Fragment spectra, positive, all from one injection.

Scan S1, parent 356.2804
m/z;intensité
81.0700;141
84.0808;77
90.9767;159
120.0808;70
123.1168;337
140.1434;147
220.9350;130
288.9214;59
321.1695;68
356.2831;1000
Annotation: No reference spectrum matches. No confident formula. Low-mass fragments fit 140.1434 C9H18N+, 123.1168 C9H15+, 120.0808 C8H10N+, 84.0808 C5H10N+, 81.0700 C6H9+. Eluted at 7.5 min.

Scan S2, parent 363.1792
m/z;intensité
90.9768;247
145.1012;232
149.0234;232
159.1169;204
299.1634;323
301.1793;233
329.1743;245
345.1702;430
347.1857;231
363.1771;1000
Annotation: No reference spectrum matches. No confident formula. Low-mass fragments fit 159.1169 C12H15+, 145.1012 C11H13+. Eluted at 7.5 min.

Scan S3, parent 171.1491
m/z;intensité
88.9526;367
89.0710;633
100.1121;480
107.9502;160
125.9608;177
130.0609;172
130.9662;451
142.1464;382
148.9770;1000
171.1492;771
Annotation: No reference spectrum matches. No confident formula. Low-mass fragments fit 100.1121 C6H14N+, 89.0710 C3H9N2O+. Eluted at 7.5 min.

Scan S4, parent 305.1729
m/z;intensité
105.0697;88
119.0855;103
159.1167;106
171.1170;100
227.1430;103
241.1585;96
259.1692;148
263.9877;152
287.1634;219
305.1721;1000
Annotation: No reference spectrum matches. No confident formula. Low-mass fragments fit 171.1170 C13H15+, 159.1167 C12H15+, 119.0855 C9H11+, 105.0697 C8H9+. Eluted at 7.5 min.

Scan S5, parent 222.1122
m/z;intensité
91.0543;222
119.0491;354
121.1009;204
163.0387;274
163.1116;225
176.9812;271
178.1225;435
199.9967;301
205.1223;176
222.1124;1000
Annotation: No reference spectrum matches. No confident formula. Low-mass fragments fit 121.1009 C9H13+, 91.0543 C7H7+. Eluted at 7.6 min.

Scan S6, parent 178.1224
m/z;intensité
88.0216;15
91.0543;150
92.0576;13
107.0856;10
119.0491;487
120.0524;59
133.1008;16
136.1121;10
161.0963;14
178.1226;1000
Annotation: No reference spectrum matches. No confident formula. Low-mass fragments fit 91.0543 C7H7+. Eluted at 7.6 min.

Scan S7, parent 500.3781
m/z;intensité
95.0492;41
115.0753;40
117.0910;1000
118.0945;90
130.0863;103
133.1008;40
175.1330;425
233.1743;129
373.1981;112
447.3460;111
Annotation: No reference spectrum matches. No confident formula. Eluted at 7.6 min.

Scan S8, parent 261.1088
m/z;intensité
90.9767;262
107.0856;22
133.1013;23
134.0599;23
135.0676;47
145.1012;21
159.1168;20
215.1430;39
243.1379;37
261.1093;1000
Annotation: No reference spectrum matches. No confident formula. Low-mass fragments fit 159.1168 C12H15+, 145.1012 C11H13+, 133.1013 C10H13+, 107.0856 C8H11+. Eluted at 7.6 min.

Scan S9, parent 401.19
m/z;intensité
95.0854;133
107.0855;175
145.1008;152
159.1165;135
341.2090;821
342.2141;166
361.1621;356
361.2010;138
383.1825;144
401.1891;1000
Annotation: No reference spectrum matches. No confident formula. Low-mass fragments fit 159.1165 C12H15+, 145.1008 C11H13+, 107.0855 C8H11+, 95.0854 C7H11+. Eluted at 7.6 min.

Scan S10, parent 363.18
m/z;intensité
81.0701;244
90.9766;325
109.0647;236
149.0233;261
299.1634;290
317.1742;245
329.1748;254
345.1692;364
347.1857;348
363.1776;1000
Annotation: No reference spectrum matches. No confident formula. Low-mass fragments fit 81.0701 C6H9+. Eluted at 7.6 min.

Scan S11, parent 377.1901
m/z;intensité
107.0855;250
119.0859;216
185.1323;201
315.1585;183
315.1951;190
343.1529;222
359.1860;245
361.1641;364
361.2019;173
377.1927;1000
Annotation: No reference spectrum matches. No confident formula. Low-mass fragments fit 119.0859 C9H11+, 107.0855 C8H11+. Eluted at 7.6 min.

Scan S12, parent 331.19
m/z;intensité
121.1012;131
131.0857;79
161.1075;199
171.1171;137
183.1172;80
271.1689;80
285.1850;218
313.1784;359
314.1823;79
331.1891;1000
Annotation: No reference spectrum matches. No confident formula. Low-mass fragments fit 171.1171 C13H15+, 161.1075 C10H13N2+, 131.0857 C10H11+, 121.1012 C9H13+. Eluted at 7.6 min.

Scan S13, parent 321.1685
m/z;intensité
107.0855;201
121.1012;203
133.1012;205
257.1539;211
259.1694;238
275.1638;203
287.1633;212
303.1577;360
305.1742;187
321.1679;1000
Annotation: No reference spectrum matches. No confident formula. Low-mass fragments fit 133.1012 C10H13+, 121.1012 C9H13+, 107.0855 C8H11+. Eluted at 7.6 min.

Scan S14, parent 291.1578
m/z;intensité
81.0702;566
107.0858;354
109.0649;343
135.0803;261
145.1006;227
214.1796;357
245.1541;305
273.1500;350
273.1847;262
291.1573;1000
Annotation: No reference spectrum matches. No confident formula. Low-mass fragments fit 145.1006 C11H13+, 107.0858 C8H11+, 81.0702 C6H9+. Eluted at 7.6 min.

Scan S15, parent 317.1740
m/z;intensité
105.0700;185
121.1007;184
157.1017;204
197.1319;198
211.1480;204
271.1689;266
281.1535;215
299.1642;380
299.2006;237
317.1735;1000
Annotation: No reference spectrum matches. No confident formula. Low-mass fragments fit 157.1017 C12H13+, 121.1007 C9H13+, 105.0700 C8H9+. Eluted at 7.6 min.

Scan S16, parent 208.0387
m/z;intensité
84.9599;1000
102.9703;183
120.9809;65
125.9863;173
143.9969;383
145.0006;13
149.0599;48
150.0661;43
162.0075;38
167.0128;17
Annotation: Likely calcium adduct ion: CaC7H10N3O2+. Estimated probability 0.80. Eluted at 7.6 min.

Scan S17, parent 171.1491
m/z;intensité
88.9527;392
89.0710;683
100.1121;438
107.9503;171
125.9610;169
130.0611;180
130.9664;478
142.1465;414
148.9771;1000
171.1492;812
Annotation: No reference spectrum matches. No confident formula. Low-mass fragments fit 100.1121 C6H14N+, 89.0710 C3H9N2O+. Eluted at 7.6 min.

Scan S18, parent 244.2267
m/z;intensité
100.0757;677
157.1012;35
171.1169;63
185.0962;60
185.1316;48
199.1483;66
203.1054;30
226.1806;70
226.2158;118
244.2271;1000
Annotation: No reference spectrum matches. No confident formula. Eluted at 7.6 min.

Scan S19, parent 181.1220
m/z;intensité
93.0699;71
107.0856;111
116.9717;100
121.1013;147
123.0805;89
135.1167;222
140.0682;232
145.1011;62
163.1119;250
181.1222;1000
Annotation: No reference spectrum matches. No confident formula. Low-mass fragments fit 135.1167 C10H15+, 121.1013 C9H13+, 107.0856 C8H11+, 93.0699 C7H9+. Eluted at 7.7 min.

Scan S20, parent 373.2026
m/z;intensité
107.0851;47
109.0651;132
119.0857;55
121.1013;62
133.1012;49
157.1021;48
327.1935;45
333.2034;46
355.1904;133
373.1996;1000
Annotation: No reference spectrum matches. No confident formula. Low-mass fragments fit 157.1021 C12H13+, 133.1012 C10H13+, 121.1013 C9H13+, 119.0857 C9H11+, 109.0651 C7H9O+, 107.0851 C8H11+. Eluted at 7.7 min.

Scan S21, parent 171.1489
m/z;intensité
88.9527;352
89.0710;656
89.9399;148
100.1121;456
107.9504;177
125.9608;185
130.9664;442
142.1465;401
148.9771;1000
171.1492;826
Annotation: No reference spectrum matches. No confident formula. Low-mass fragments fit 100.1121 C6H14N+, 89.0710 C3H9N2O+. Eluted at 7.7 min.

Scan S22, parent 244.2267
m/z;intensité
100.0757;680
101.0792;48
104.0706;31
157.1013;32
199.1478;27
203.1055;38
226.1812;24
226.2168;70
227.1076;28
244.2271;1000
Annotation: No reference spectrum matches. No confident formula. Eluted at 7.7 min.

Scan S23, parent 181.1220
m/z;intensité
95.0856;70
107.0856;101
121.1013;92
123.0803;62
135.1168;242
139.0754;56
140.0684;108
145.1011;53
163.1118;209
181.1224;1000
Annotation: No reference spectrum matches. No confident formula. Low-mass fragments fit 135.1168 C10H15+, 121.1013 C9H13+, 107.0856 C8H11+, 95.0856 C7H11+. Eluted at 7.8 min.

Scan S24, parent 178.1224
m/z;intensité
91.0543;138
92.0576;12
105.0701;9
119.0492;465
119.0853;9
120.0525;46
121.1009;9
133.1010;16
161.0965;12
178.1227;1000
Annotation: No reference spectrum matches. No confident formula. Low-mass fragments fit 91.0543 C7H7+. Eluted at 7.8 min.

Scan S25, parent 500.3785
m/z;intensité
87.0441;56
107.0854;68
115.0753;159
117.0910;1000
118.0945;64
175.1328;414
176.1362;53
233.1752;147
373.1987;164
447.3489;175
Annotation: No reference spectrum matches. No confident formula. Low-mass fragments fit 107.0854 C8H11+, 87.0441 C4H7O2+. Eluted at 7.8 min.

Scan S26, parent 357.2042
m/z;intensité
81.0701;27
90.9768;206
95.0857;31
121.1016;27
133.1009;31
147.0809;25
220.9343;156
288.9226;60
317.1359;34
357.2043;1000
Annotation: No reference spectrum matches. No confident formula. Low-mass fragments fit 133.1009 C10H13+, 121.1016 C9H13+, 95.0857 C7H11+, 81.0701 C6H9+. Eluted at 7.8 min.

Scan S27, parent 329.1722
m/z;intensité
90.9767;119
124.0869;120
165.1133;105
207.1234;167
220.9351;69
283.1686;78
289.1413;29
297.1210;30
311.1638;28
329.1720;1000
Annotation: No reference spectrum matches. No confident formula. Eluted at 7.8 min.

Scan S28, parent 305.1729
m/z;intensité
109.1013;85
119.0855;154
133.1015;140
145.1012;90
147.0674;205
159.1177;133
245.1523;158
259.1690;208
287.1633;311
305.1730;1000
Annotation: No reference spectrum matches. No confident formula. Low-mass fragments fit 145.1012 C11H13+, 133.1015 C10H13+, 119.0855 C9H11+, 109.1013 C8H13+. Eluted at 7.8 min.

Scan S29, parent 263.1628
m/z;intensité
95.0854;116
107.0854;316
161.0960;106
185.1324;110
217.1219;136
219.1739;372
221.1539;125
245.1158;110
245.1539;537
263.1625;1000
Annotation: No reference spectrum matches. No confident formula. Low-mass fragments fit 107.0854 C8H11+, 95.0854 C7H11+. Eluted at 7.8 min.

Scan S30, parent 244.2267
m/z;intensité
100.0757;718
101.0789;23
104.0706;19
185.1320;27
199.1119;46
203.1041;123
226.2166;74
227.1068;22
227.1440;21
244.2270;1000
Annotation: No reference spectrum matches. No confident formula. Eluted at 7.9 min.

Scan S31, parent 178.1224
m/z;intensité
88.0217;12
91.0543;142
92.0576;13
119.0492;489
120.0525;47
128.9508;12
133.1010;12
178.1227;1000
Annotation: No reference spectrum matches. No confident formula. Low-mass fragments fit 91.0543 C7H7+. Eluted at 7.9 min.

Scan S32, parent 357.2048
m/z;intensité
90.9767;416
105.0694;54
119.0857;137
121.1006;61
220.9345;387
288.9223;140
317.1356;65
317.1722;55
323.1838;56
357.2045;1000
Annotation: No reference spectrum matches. No confident formula. Low-mass fragments fit 121.1006 C9H13+, 119.0857 C9H11+, 105.0694 C8H9+. Eluted at 7.9 min.

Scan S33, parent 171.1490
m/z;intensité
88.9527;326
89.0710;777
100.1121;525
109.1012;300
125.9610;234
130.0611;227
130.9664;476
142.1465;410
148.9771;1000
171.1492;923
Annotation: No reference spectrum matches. No confident formula. Low-mass fragments fit 109.1012 C8H13+, 100.1121 C6H14N+, 89.0710 C3H9N2O+. Eluted at 8.0 min.

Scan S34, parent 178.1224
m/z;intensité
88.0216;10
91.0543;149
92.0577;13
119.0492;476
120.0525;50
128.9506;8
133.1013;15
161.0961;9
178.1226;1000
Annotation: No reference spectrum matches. No confident formula. Low-mass fragments fit 91.0543 C7H7+. Eluted at 8.0 min.

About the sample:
Source given for the study: environmental samples
Instrument: Q Exactive
Preparation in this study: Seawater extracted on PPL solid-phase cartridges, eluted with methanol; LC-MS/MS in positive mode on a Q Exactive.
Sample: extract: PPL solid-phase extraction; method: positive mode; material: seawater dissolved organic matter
Project: Marine DOM Hawaii K-Bay Survey
MassIVE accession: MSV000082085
